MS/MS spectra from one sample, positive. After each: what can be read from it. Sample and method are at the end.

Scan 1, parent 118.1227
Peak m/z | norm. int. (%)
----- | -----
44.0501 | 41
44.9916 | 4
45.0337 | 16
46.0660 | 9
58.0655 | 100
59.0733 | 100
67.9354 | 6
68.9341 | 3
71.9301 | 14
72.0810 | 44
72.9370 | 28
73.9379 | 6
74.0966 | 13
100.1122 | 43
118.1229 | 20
Neutral losses: H2O to 100.1122, C2H6O to 72.0810. [M+H]+ of C6H15NO, probably N,N-Diethylethanolamine, CCN(CC)CCO. Likely class: Organonitrogen compounds. (p = 0.79).
Possible structures for C6H15NO [M+H]+ (probability): N,N-Diethylethanolamine, CCN(CC)CCO: 0.79; other: 0.21

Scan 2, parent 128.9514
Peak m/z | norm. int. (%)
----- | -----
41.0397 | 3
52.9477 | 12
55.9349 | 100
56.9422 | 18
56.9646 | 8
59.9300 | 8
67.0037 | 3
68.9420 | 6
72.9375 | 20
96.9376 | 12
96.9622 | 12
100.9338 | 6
Likely inorganic or metal-containing ion. (p = 0.80).

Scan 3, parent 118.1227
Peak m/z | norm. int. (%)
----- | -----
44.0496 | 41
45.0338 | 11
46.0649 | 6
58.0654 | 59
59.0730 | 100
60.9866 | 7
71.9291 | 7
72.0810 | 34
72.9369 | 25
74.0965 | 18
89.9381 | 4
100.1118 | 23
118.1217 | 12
Neutral losses: H2O to 100.1118, C2H6O to 72.0810. [M+H]+ of C6H15NO, probably N,N-Diethylethanolamine, CCN(CC)CCO. Likely class: Organonitrogen compounds. (p = 0.79).
Possible structures for C6H15NO [M+H]+ (probability): N,N-Diethylethanolamine, CCN(CC)CCO: 0.79; other: 0.21

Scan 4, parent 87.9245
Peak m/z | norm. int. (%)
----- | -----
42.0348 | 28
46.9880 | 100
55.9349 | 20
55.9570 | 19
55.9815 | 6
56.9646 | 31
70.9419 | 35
Likely inorganic or metal-containing ion. (p = 0.80).

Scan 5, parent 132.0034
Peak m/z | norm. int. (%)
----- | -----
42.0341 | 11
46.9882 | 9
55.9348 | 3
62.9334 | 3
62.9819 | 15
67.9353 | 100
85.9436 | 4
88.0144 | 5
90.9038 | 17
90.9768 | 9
Likely inorganic or metal-containing ion. (p = 0.80).

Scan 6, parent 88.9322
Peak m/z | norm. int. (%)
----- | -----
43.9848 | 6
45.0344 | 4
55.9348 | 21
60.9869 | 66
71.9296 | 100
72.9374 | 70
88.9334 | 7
Likely inorganic or metal-containing ion. (p = 0.80).

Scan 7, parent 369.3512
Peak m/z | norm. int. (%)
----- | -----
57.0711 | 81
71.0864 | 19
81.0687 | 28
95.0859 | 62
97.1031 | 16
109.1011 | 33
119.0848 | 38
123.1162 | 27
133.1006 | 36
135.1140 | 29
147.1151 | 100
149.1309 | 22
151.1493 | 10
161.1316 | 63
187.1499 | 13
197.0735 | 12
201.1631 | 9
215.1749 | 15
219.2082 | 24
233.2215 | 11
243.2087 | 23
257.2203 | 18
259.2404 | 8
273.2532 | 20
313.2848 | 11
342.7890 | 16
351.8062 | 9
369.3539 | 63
Low-mass fragments fit 161.1316 C12H17+, 119.0848 C9H11+, 95.0859 C7H11+.

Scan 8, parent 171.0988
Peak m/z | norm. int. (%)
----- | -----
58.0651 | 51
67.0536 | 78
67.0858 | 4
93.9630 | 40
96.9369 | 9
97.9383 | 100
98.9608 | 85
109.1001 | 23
Unknown.

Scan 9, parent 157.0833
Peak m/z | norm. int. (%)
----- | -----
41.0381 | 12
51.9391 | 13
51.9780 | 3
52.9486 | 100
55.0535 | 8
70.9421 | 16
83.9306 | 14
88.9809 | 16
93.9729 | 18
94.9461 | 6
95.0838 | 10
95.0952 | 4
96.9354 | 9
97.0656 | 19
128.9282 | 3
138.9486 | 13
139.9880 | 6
Low-mass fragments fit 55.0535 C4H7+.

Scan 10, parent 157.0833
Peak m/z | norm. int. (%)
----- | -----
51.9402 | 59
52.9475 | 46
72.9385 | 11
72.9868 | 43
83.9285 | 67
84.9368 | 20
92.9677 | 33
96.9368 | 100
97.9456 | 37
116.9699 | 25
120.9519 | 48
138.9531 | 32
Likely inorganic or metal-containing ion. (p = 0.80).

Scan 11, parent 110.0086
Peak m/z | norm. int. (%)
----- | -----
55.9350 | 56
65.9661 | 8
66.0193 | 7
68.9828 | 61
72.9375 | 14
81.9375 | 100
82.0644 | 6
Likely inorganic or metal-containing ion. (p = 0.80).

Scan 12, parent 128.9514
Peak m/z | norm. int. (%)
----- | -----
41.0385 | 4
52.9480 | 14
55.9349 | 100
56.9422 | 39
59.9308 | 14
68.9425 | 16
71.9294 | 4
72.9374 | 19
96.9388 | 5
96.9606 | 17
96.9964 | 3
Likely inorganic or metal-containing ion. (p = 0.80).

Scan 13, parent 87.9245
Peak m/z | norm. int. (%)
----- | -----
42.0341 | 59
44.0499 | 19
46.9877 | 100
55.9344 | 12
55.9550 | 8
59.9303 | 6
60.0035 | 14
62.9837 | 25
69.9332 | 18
Likely inorganic or metal-containing ion. (p = 0.80).

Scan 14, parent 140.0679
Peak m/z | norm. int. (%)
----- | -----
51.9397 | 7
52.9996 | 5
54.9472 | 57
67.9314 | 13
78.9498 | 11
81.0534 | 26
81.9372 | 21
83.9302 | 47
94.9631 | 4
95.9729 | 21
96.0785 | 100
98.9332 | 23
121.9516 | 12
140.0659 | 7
Neutral losses: CO2 to 96.0785. Best ion formula, uncertain: C5H11NNaO2+. This spectrum alone may not be enough to confirm it. Much of the strong signal is not assigned to this ion.

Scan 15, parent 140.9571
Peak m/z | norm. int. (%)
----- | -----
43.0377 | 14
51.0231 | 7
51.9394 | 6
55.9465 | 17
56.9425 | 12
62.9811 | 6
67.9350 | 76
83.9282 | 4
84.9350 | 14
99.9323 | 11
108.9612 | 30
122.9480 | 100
Likely inorganic or metal-containing ion. (p = 0.80).

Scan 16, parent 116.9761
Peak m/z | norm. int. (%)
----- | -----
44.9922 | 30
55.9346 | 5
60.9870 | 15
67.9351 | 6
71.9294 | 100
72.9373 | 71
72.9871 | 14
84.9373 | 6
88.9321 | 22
Likely inorganic or metal-containing ion. (p = 0.80).

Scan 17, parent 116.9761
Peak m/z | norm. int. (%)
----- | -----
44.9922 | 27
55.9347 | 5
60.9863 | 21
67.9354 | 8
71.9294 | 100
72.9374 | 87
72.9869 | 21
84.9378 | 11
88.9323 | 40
Likely inorganic or metal-containing ion. (p = 0.80).

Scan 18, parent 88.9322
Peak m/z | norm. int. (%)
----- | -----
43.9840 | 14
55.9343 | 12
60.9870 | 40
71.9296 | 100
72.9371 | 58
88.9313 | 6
Likely inorganic or metal-containing ion. (p = 0.80).

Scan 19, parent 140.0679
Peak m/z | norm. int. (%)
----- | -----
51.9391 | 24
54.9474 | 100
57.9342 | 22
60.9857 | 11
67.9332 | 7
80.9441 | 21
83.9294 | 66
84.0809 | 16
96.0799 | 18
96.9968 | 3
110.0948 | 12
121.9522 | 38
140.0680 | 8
Low-mass fragments fit 96.0799 C6H10N+, 84.0809 C5H10N+. Often a marker: 84.0809 (lysine or pipecolate immonium); isomers are possible.

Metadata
Organism or sample type: Homo sapiens
Acquired on: 6545 Q-TOF LC/MS
Study: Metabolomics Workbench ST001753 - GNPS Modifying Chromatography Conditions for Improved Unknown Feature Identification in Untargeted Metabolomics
